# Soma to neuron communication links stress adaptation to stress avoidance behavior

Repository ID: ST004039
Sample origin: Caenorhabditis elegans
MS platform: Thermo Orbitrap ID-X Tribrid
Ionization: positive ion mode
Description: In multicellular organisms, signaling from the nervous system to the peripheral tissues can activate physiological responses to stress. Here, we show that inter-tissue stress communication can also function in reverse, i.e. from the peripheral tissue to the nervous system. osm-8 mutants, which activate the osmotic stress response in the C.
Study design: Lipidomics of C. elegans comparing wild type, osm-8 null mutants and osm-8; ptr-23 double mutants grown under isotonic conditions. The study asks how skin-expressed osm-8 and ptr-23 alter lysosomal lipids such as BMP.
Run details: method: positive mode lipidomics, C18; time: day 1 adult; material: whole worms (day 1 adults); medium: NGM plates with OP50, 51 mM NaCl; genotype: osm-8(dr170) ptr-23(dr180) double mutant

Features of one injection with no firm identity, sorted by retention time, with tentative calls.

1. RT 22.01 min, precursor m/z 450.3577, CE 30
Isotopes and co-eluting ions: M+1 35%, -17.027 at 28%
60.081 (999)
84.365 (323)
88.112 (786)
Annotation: Tentative composition C27H48NO4+. A better scan would help confirm this.
Peaks: 60.081 C3H10N+; 88.112 C5H14N+

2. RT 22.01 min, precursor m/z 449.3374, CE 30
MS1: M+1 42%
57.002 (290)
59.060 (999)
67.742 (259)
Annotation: Tentative composition C26H45N2O4+. A better scan would help confirm this.
Peaks: 59.060 C2H7N2+

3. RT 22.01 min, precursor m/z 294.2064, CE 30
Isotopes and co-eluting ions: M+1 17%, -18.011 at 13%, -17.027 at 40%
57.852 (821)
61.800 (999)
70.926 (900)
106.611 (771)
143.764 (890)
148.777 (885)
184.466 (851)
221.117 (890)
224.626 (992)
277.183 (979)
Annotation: Composition C17H28NO3+; not identified further. Some main peaks are unassigned, so the spectrum may be mixed.
